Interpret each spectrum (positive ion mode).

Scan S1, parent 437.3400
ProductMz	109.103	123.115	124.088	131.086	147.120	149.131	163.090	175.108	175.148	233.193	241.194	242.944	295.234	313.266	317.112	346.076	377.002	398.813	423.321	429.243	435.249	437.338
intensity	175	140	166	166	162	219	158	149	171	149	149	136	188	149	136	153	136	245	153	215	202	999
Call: Best ion formula, uncertain: C30H45O2+. Some main peaks are unassigned, so the spectrum may be mixed. RT 7.3 min.

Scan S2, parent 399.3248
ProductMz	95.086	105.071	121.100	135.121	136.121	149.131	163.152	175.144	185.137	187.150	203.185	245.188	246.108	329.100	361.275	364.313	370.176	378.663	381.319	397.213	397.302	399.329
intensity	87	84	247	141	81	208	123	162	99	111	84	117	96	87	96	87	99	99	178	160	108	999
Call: Composition C27H43O2+; not identified further. RT 7.0 min.

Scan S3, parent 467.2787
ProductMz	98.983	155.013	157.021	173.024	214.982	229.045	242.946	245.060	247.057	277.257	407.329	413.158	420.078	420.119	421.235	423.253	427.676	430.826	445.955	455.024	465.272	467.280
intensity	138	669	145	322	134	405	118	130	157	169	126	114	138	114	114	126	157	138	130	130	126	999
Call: Mass differences fit C2H6O to 421.235. Candidate ion formulas, none certain: C22H44O8P+ (score 0.15, explains 51%). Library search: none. RT 7.2 min.

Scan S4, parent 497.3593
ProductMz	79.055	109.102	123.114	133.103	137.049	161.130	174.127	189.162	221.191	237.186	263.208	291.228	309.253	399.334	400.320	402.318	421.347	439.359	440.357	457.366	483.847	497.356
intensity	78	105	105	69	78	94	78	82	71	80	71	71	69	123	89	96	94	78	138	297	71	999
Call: Best ion formula, uncertain: C30H50NaO4+. RT 7.0 min.

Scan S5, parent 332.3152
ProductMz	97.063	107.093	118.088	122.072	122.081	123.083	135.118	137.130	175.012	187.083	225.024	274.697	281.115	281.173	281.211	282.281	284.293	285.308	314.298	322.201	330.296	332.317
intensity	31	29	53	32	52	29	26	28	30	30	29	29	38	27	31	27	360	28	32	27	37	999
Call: Best ion formula, uncertain: C19H42NO3+. RT 6.9 min.
Annotated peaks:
- 97.063 C6H9O+
- 122.081 C4H12NO3+
- 284.293 C18H38NO+ loss of CH4O2
- 332.317 precursor

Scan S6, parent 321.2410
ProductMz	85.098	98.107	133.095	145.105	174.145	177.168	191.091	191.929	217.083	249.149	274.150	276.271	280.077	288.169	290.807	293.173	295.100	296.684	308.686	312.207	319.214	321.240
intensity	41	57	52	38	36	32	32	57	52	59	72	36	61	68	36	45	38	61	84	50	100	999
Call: Best ion formula, uncertain: C18H34NaO3+. A better scan would help confirm this. RT 7.4 min.

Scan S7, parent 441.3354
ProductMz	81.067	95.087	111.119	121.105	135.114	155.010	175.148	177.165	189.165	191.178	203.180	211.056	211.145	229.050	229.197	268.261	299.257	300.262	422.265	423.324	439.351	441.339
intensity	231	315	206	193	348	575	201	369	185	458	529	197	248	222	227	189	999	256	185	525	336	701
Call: Best ion formula, uncertain: C29H45O3+. RT 6.8 min.

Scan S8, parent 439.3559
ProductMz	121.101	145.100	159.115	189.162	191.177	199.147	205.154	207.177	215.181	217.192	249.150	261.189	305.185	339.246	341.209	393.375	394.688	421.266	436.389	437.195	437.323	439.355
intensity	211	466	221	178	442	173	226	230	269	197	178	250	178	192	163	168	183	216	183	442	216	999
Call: Best ion formula, uncertain: C30H47O2+. Some main peaks are unassigned, so the spectrum may be mixed. RT 6.9 min.

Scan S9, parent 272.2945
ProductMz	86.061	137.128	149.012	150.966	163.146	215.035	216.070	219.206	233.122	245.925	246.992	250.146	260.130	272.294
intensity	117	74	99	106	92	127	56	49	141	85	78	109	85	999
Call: Best ion formula, uncertain: C17H38NO+. A better scan would help confirm this. RT 6.9 min.

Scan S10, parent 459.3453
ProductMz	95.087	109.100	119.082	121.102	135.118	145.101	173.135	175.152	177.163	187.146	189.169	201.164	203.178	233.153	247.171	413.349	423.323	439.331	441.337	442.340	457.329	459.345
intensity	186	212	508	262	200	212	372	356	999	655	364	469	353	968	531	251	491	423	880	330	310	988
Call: C29H47O4+; most likely C29H46O4 as [M+H]+. No structure assigned. RT 7.4 min.
Annotated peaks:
- 109.100 C8H13+
- 121.102 C9H13+
- 135.118 C10H15+
- 145.101 C11H13+
- 177.163 C13H21+
- 187.146 C14H19+
- 201.164 C15H21+
- 203.178 C15H23+
- 233.153 C15H21O2+
- 423.323 C29H43O2+ loss of 2 H2O
- 441.337 C29H45O3+ loss of H2O
- 459.345 precursor

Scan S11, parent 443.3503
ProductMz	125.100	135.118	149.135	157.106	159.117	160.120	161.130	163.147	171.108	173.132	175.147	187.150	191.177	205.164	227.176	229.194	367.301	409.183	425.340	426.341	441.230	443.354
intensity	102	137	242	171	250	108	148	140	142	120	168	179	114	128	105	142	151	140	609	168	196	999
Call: Composition C29H47O3+; not identified further. RT 7.3 min.

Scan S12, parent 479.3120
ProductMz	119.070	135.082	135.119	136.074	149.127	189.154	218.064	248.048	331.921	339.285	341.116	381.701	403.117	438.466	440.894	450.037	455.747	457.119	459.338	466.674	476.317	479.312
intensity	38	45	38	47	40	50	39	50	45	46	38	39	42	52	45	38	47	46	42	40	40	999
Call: Composition C29H44NaO4+; not identified further. This ion alone may not settle the call. RT 6.9 min.

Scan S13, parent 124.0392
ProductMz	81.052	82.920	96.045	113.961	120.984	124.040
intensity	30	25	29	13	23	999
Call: C6H6NO2+; most likely C6H5NO2 as [M+H]+. No structure assigned. RT 7.4 min.

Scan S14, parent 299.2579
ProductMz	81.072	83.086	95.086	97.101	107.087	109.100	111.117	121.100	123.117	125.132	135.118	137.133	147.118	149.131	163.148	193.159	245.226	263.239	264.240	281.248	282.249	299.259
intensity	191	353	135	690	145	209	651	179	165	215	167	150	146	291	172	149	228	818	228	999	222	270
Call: Composition C18H35O3+; not identified further. RT 7.4 min.
Annotated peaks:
- 83.086 C6H11+
- 95.086 C7H11+
- 97.101 C7H13+
- 109.100 C8H13+
- 111.117 C8H15+
- 121.100 C9H13+
- 123.117 C9H15+
- 125.132 C9H17+
- 135.118 C10H15+
- 137.133 C10H17+
- 149.131 C11H17+
- 163.148 C12H19+
- 245.226 C18H29+ loss of 3 H2O
- 263.239 C18H31O+ loss of 2 H2O
- 281.248 C18H33O2+ loss of H2O
- 299.259 precursor

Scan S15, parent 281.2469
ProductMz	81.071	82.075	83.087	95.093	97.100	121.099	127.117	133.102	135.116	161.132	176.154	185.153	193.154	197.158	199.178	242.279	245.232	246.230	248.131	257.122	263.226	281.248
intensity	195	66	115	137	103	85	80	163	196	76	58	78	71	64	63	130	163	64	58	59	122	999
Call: Composition C18H33O2+; not identified further. RT 7.4 min.

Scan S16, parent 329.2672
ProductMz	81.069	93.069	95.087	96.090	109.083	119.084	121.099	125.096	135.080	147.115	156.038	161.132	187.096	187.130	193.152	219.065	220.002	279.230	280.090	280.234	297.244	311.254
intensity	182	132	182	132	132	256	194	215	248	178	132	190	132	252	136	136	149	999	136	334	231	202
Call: Best ion formula, uncertain: C19H37O4+. RT 7.1 min.

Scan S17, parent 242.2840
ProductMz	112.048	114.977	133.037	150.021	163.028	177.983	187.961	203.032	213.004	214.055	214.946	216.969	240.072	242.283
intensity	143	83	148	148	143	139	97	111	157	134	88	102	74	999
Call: Best ion formula, uncertain: C16H36N+. Some main peaks are unassigned, so the spectrum may be mixed. RT 7.2 min.

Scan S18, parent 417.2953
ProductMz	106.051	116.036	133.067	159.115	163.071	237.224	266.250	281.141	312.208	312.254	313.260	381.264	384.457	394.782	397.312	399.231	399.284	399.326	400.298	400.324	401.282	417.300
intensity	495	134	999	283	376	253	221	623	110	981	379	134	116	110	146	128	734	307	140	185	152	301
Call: Composition C21H41N2O6+; not identified further. A better scan would help confirm this. Some main peaks are unassigned, so the spectrum may be mixed. RT 6.9 min.

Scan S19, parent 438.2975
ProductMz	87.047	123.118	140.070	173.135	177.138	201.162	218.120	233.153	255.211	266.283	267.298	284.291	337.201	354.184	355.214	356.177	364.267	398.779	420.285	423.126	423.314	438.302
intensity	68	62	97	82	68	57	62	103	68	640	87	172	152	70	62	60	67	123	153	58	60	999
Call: Mass differences fit H2O to 420.285. No confident formula. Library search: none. RT 7.4 min.

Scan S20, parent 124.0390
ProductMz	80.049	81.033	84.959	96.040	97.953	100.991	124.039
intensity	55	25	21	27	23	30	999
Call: Tentatively nicotinic acid, O=C(O)c1cccnc1 (C6H5NO2, [M+H]+). RT 6.8 min.

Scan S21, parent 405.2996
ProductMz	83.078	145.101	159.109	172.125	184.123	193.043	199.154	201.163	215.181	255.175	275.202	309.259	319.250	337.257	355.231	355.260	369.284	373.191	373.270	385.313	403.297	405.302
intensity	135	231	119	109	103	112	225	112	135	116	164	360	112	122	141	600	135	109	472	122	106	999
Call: C25H41O4+; most likely C25H40O4 as [M+H]+. No structure assigned. RT 7.3 min.

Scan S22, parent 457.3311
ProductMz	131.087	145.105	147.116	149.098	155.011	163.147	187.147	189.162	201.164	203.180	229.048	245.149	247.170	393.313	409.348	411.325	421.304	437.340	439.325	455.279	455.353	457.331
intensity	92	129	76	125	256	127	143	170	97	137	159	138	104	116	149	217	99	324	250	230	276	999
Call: Best ion formula, uncertain: C29H45O4+. A better scan would help confirm this. RT 7.3 min.

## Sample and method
Species: Mus musculus
Instrument: maXis
Study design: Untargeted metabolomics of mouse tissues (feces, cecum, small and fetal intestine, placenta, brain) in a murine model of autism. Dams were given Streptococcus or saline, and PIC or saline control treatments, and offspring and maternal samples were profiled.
Run details: material: cecum
Study: CalTech murine model autism study
